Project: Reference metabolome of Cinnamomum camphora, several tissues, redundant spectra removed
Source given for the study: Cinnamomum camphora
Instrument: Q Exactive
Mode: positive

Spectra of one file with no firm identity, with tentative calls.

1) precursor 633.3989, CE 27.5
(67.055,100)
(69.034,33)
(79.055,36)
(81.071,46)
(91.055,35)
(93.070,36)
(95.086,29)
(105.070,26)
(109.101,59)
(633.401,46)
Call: Small ions: 109.101 C8H13+, 105.070 C8H9+, 95.086 C7H11+, 93.070 C7H9+, 91.055 C7H7+, 81.071 C6H9+. Formula: undetermined. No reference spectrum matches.

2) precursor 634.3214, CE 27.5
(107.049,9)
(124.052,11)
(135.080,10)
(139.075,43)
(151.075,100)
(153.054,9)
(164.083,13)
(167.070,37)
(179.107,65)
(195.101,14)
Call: Ranked ion formulas (unconfirmed): C33H48NO11+ (score 0.71, explains 97%). Under C33H48NO11+: fragments: 195.101 C11H15O3+, 179.107 C11H15O2+, 167.070 C9H11O3+, 153.054 C8H9O3+, 151.075 C9H11O2+, 139.075 C8H11O2+, 135.080 C9H11O+, 107.049 C7H7O+. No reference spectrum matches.

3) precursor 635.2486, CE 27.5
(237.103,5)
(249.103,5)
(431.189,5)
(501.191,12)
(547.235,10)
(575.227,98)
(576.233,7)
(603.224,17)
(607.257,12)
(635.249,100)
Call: Neutral losses: CH4O to 603.224, C2H4O2 to 575.227. Formula: undetermined. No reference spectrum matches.

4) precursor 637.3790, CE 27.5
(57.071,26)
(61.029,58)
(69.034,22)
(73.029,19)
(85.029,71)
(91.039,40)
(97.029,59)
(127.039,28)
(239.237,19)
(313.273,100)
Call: Ion formula probably C31H57O13+.
Fragment ions: 57.071 = C4H9+ | 61.029 = C2H5O2+ | 69.034 = C4H5O+ | 73.029 = C3H5O2+ | 85.029 = C4H5O2+ | 91.039 = C3H7O3+ | 97.029 = C5H5O2+ | 127.039 = C6H7O3+ | 239.237 = C16H31O+ | 313.273 = C19H37O3+

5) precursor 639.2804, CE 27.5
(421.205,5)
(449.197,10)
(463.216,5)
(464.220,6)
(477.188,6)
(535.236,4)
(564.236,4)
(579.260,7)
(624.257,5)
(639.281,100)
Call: C36H39N4O7+; most likely C36H38N4O7 as [M+H]+. No structure assigned. Likely class: Tetrapyrroles and derivatives.
Fragment ions: 421.205 = C29H27NO2+• | 463.216 = C31H29NO3+• | 477.188 = C26H27N3O6+• | 564.236 = C33H32N4O5+• | 579.260 = C34H35N4O5+ (loss of C2H4O2) | 624.257 = C35H36N4O7+• | 639.281 = C36H39N4O7+ (precursor)

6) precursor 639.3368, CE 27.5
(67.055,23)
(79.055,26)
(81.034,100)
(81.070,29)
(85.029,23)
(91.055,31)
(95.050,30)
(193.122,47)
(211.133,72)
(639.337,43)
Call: Ion formula probably C33H51O12+.
Fragment ions: 67.055 = C5H7+ | 79.055 = C6H7+ | 81.034 = C5H5O+ | 81.070 = C6H9+ | 85.029 = C4H5O2+ | 91.055 = C7H7+ | 95.050 = C6H7O+ | 193.122 = C12H17O2+ | 211.133 = C12H19O3+ | 639.337 = C33H51O12+ (precursor)

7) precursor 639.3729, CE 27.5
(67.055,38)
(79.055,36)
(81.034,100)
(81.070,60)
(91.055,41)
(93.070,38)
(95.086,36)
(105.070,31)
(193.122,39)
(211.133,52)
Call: Ranked ion formulas (unconfirmed): C34H55O11+ (score 0.69, explains 82%). The first would be C34H54O11 as [M+H]+. Under C34H55O11+: fragments: 211.133 C12H19O3+, 193.122 C12H17O2+, 105.070 C8H9+, 95.086 C7H11+, 93.070 C7H9+, 91.055 C7H7+, 81.070 C6H9+, 81.034 C5H5O+, 79.055 C6H7+, 67.055 C5H7+. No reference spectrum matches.

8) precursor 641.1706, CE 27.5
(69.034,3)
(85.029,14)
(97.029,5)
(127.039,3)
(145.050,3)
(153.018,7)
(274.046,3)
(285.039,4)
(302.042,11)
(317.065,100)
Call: C28H33O17+; most likely C28H32O17 as [M+H]+. No structure assigned. Likely class: Flavonoids.
Structure candidates for C28H32O17 [M+H]+, most likely first: Isorhamnetin 3-gentiobioside, COc1cc(-c2oc3cc(O)cc(O)c3c(=O)c2OC2OC(COC3OC(CO)C(O)C(O)C3O)C(O)C(O)C2O)ccc1O, p=0.30 | Isorhamnetin 3-sophoroside, COc1cc(-c2oc3cc(O)cc(O)c3c(=O)c2OC2OC(CO)C(O)C(O)C2OC2OC(CO)C(O)C(O)C2O)ccc1O, p=0.09 | RH-Mpap, COc1cc(O)c2c(=O)c(OC3OC(CO)C(O)C(O)C3OC3OC(CO)C(O)C(O)C3O)c(-c3ccc(O)c(O)c3)oc2c1, p=0.03 | not listed, p=0.58
Fragment ions: 85.029 = C4H5O2+ | 97.029 = C5H5O2+ | 153.018 = C7H5O4+ | 285.039 = C15H9O6+ | 302.042 = C15H10O7+• | 317.065 = C16H13O7+

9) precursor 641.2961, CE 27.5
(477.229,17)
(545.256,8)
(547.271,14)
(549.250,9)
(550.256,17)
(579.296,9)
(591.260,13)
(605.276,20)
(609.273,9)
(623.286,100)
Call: C36H41N4O7+; most likely C36H40N4O7 as [M+H]+. No structure assigned. Likely class: Tetrapyrroles and derivatives.
Fragment ions: 545.256 = C34H33N4O3+ (loss of C2H8O4) | 549.250 = C33H33N4O4+ (loss of C3H8O3) | 550.256 = C30H36N3O7+ (loss of C6H5N) | 579.296 = C35H39N4O4+ (loss of CH2O3) | 591.260 = C35H35N4O5+ (loss of CH6O2) | 605.276 = C36H37N4O5+ (loss of 2 H2O) | 609.273 = C35H37N4O6+ (loss of CH4O) | 623.286 = C36H39N4O6+ (loss of H2O)

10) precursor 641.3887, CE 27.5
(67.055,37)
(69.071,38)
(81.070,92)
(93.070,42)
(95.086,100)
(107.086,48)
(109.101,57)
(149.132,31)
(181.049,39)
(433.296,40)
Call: Ion formula probably C34H57O11+.
Fragment ions: 67.055 = C5H7+ | 69.071 = C5H9+ | 81.070 = C6H9+ | 93.070 = C7H9+ | 95.086 = C7H11+ | 107.086 = C8H11+ | 109.101 = C8H13+ | 149.132 = C11H17+ | 181.049 = C9H9O4+ | 433.296 = C26H41O5+

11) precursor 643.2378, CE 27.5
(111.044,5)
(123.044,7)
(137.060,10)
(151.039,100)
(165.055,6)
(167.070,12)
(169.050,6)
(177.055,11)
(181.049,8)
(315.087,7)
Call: C33H39O13+; most likely C33H38O13 as [M+H]+. No structure assigned.
Fragment ions: 111.044 = C6H7O2+ | 123.044 = C7H7O2+ | 137.060 = C8H9O2+ | 151.039 = C8H7O3+ | 165.055 = C9H9O3+ | 167.070 = C9H11O3+ | 169.050 = C8H9O4+ | 177.055 = C10H9O3+ | 181.049 = C9H9O4+ | 315.087 = C17H15O6+

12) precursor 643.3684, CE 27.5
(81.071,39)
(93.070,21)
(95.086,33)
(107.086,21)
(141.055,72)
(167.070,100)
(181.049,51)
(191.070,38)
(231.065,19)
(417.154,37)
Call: Ion formula probably C33H55O12+.
Fragment ions: 81.071 = C6H9+ | 93.070 = C7H9+ | 95.086 = C7H11+ | 107.086 = C8H11+ | 141.055 = C7H9O3+ | 167.070 = C9H11O3+ | 181.049 = C9H9O4+ | 191.070 = C11H11O3+ | 231.065 = C13H11O4+

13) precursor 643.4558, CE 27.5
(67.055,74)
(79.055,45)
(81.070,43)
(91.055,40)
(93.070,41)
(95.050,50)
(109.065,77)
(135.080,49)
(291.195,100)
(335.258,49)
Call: Ion formula probably C39H63O7+.
Fragment ions: 67.055 = C5H7+ | 79.055 = C6H7+ | 81.070 = C6H9+ | 91.055 = C7H7+ | 93.070 = C7H9+ | 95.050 = C6H7O+ | 109.065 = C7H9O+ | 135.080 = C9H11O+ | 291.195 = C18H27O3+ | 335.258 = C21H35O3+

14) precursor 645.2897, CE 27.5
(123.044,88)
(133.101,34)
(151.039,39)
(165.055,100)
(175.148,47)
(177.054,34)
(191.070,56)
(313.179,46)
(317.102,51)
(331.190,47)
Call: C34H45O12+; most likely C34H44O12 as [M+H]+. No structure assigned.
Fragment ions: 123.044 = C7H7O2+ | 133.101 = C10H13+ | 151.039 = C8H7O3+ | 165.055 = C9H9O3+ | 175.148 = C13H19+ | 177.054 = C10H9O3+ | 191.070 = C11H11O3+ | 313.179 = C20H25O3+ | 317.102 = C17H17O6+ | 331.190 = C20H27O4+

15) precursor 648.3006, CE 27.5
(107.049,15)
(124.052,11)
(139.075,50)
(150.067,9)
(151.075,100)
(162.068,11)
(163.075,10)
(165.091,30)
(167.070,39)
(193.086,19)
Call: Ion formula probably C33H46NO12+.
Fragment ions: 107.049 = C7H7O+ | 124.052 = C7H8O2+• | 139.075 = C8H11O2+ | 151.075 = C9H11O2+ | 162.068 = C10H10O2+• | 163.075 = C10H11O2+ | 165.091 = C10H13O2+ | 167.070 = C9H11O3+ | 193.086 = C11H13O3+

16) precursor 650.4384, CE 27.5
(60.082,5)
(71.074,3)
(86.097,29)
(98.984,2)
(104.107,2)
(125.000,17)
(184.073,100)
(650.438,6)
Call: Probably PC 25:1;O, C33H65NO9P, as [M]+.
Fragment ions: 60.082 = C3H10N+ | 86.097 = C5H12N+ | 125.000 = C2H6O4P+ | 184.073 = C5H15NO4P+ | 650.438 = C33H65NO9P+ (precursor)

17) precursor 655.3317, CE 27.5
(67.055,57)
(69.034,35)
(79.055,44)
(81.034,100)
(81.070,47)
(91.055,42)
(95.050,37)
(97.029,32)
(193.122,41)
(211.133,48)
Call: Ion formula probably C33H51O13+.
Fragment ions: 67.055 = C5H7+ | 69.034 = C4H5O+ | 79.055 = C6H7+ | 81.034 = C5H5O+ | 81.070 = C6H9+ | 91.055 = C7H7+ | 95.050 = C6H7O+ | 97.029 = C5H5O2+ | 193.122 = C12H17O2+ | 211.133 = C12H19O3+

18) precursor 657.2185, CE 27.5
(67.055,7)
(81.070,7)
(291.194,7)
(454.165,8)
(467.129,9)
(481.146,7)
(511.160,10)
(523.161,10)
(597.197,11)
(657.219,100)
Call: Small ions: 81.070 C6H9+. Formula: undetermined. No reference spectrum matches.

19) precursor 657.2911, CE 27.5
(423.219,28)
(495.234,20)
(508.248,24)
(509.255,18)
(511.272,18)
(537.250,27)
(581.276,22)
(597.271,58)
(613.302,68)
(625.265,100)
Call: C36H41N4O8+; most likely C36H40N4O8 as [M+H]+. No structure assigned. Likely class: Tetrapyrroles and derivatives.
Fragment ions: 423.219 = C27H27N4O+ | 508.248 = C33H34NO4+ | 581.276 = C34H37N4O5+ (loss of C2H4O3) | 597.271 = C34H37N4O6+ (loss of C2H4O2) | 613.302 = C35H41N4O6+ (loss of CO2) | 625.265 = C35H37N4O7+ (loss of CH4O)

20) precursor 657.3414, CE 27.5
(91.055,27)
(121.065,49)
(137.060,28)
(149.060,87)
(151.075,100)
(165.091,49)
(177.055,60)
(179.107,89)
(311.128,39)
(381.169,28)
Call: Ion formula probably C40H49O8+.
Structure candidates for C40H48O8 [M+H]+, most likely first: COc1cc2c(cc1OC)CCc1cc(OC)c(OC)cc1CCc1cc(OC)c(OC)cc1CCc1cc(OC)c(OC)cc1CC2, p=0.10 | not listed, p=0.90
Fragment ions: 91.055 = C7H7+ | 121.065 = C8H9O+ | 137.060 = C8H9O2+ | 149.060 = C9H9O2+ | 151.075 = C9H11O2+ | 165.091 = C10H13O2+ | 177.055 = C10H9O3+ | 179.107 = C11H15O2+ | 311.128 = C19H19O4+ | 381.169 = C23H25O5+

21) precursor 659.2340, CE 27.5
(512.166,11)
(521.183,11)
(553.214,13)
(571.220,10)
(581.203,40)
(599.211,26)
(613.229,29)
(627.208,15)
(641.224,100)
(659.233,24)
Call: [M+H]+ of C34H34N4O10, probably Cc1c(CCC(=O)O)c2cc3[nH]c(cc4nc(cc5nc(cc1[nH]2)C(=O)C5(C)CC(=O)O)C(=O)C4(C)CC(=O)O)c(C)c3CCC(=O)O. Likely class: Tetrapyrroles and derivatives.
Structure candidates for C34H34N4O10 [M+H]+, most likely first: Cc1c(CCC(=O)O)c2cc3[nH]c(cc4nc(cc5nc(cc1[nH]2)C(=O)C5(C)CC(=O)O)C(=O)C4(C)CC(=O)O)c(C)c3CCC(=O)O, p=0.72 | not listed, p=0.28
Fragment ions: 512.166 = C25H26N3O9+ | 571.220 = C31H31N4O7+ (loss of C3H4O3) | 581.203 = C32H29N4O7+ (loss of C2H6O3) | 613.229 = C33H33N4O8+ (loss of CH2O2) | 627.208 = C33H31N4O9+ (loss of CH4O) | 641.224 = C34H33N4O9+ (loss of H2O) | 659.233 = C34H35N4O10+ (precursor)

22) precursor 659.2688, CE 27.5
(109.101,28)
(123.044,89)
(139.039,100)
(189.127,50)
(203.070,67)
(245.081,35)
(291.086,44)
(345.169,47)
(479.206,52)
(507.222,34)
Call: C34H43O13+; most likely C34H42O13 as [M+H]+. No structure assigned.
Fragment ions: 109.101 = C8H13+ | 123.044 = C7H7O2+ | 139.039 = C7H7O3+ | 189.127 = C13H17O+ | 203.070 = C12H11O3+ | 245.081 = C14H13O4+ | 291.086 = C15H15O6+ | 345.169 = C20H25O5+ | 479.206 = C28H31O7+ | 507.222 = C26H35O10+

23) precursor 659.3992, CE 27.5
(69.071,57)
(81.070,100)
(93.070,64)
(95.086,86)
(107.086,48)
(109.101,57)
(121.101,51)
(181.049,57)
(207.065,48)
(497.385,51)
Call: Ion formula probably C34H59O12+.
Fragment ions: 69.071 = C5H9+ | 81.070 = C6H9+ | 93.070 = C7H9+ | 95.086 = C7H11+ | 107.086 = C8H11+ | 109.101 = C8H13+ | 121.101 = C9H13+ | 181.049 = C9H9O4+ | 207.065 = C11H11O4+ | 497.385 = C29H53O6+

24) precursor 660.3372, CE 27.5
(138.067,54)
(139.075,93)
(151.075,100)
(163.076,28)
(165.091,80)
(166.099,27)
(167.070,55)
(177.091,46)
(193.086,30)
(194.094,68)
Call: Ranked ion formulas (unconfirmed): C35H50NO11+ (score 0.68, explains 100%). Under C35H50NO11+: fragments: 193.086 C11H13O3+, 177.091 C11H13O2+, 167.070 C9H11O3+, 165.091 C10H13O2+, 163.076 C10H11O2+, 151.075 C9H11O2+, 139.075 C8H11O2+. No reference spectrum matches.

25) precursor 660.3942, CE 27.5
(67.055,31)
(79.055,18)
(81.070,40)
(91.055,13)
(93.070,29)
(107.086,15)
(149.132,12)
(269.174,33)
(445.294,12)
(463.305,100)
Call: C33H58NO12+; most likely C33H54O12 as [M+NH4]+. No structure assigned.
Fragment ions: 67.055 = C5H7+ | 79.055 = C6H7+ | 81.070 = C6H9+ | 91.055 = C7H7+ | 93.070 = C7H9+ | 107.086 = C8H11+ | 149.132 = C11H17+ | 269.174 = C15H25O4+ | 463.305 = C27H43O6+

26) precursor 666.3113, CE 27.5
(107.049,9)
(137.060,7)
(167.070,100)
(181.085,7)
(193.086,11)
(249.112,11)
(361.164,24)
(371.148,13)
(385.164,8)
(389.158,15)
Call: C33H48NO13+; most likely C33H44O13 as [M+NH4]+. No structure assigned.
Fragment ions: 107.049 = C7H7O+ | 137.060 = C8H9O2+ | 167.070 = C9H11O3+ | 181.085 = C10H13O3+ | 193.086 = C11H13O3+ | 249.112 = C14H17O4+ | 361.164 = C20H25O6+ | 371.148 = C21H23O6+ | 385.164 = C22H25O6+

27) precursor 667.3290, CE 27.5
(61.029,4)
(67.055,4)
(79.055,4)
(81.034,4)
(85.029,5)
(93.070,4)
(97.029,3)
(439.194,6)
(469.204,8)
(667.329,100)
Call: C32H52NaO13+; most likely C32H52O13 as [M+Na]+. No structure assigned.
Fragment ions: 61.029 = C2H5O2+ | 67.055 = C5H7+ | 79.055 = C6H7+ | 81.034 = C5H5O+ | 85.029 = C4H5O2+ | 93.070 = C7H9+ | 97.029 = C5H5O2+ | 439.194 = C20H32NaO9+ | 469.204 = C21H34NaO10+ | 667.329 = C32H52NaO13+ (precursor)

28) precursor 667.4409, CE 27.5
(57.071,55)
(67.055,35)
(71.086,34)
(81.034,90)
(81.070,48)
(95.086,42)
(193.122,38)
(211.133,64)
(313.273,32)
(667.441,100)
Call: Small ions: 95.086 C7H11+, 81.070 C6H9+, 81.034 C5H5O+. Formula: undetermined. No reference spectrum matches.

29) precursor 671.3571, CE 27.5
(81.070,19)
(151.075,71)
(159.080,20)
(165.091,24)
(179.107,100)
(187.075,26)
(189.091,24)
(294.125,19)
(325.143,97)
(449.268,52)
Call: Ranked ion formulas (unconfirmed): C41H51O8+ (score 0.76, explains 92%). The first would be C41H50O8 as [M+H]+. Under C41H51O8+: assigned ions: 449.268 C29H37O4+, 325.143 C20H21O4+, 189.091 C12H13O2+, 187.075 C12H11O2+, 179.107 C11H15O2+, 165.091 C10H13O2+, 159.080 C11H11O+, 151.075 C9H11O2+, 81.070 C6H9+. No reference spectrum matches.

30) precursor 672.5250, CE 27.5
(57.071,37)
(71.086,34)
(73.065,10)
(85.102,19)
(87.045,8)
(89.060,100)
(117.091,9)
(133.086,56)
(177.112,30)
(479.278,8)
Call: Tentatively CCCCCCCCCCCCCCOCCOCCOCCOCCOCCOCCOCCOCCOCCOCCO or a related isomer (C34H70O11, [M+NH4]+). Likely class: Organooxygen compounds.
Structure candidates for C34H70O11 [M+NH4]+, most likely first: CCCCCCCCCCCCCCOCCOCCOCCOCCOCCOCCOCCOCCOCCOCCO, p=0.58 | not listed, p=0.42
Fragment ions: 57.071 = C4H9+ | 71.086 = C5H11+ | 73.065 = C4H9O+ | 85.102 = C6H13+ | 87.045 = C4H7O2+ | 89.060 = C4H9O2+ | 117.091 = C6H13O2+ | 133.086 = C6H13O3+ | 177.112 = C8H17O4+

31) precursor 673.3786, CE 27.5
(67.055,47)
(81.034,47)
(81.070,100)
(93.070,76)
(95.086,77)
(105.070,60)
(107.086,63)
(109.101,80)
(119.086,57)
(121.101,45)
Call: Ranked ion formulas (unconfirmed): C34H57O13+ (score 0.63, explains 81%). The first would be C34H56O13 as [M+H]+. Under C34H57O13+: fragment formulas: 121.101 C9H13+, 119.086 C9H11+, 109.101 C8H13+, 107.086 C8H11+, 105.070 C8H9+, 95.086 C7H11+, 93.070 C7H9+, 81.070 C6H9+, 81.034 C5H5O+, 67.055 C5H7+. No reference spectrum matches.

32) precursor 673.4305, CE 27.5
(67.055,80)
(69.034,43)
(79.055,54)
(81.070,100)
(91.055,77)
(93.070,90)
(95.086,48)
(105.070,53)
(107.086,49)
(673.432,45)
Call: Small ions: 107.086 C8H11+, 105.070 C8H9+, 95.086 C7H11+, 93.070 C7H9+, 91.055 C7H7+, 81.070 C6H9+. Formula: undetermined. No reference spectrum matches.

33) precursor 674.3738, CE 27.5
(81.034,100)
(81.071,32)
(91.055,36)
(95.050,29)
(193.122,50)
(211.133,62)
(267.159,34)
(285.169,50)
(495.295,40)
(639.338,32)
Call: C33H56NO13+; most likely C33H52O13 as [M+NH4]+. No structure assigned.
Fragment ions: 81.034 = C5H5O+ | 81.071 = C6H9+ | 91.055 = C7H7+ | 95.050 = C6H7O+ | 193.122 = C12H17O2+ | 211.133 = C12H19O3+ | 267.159 = C15H23O4+ | 285.169 = C15H25O5+ | 495.295 = C27H43O8+ | 639.338 = C33H51O12+ (loss of H2O + NH3)

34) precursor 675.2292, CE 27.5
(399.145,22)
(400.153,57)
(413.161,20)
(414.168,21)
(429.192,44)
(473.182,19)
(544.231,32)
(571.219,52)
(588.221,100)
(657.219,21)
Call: Neutral losses: H2O to 657.219. Ranked ion formulas (unconfirmed): C34H35N4O11+ (score 0.43, explains 96%). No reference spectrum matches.
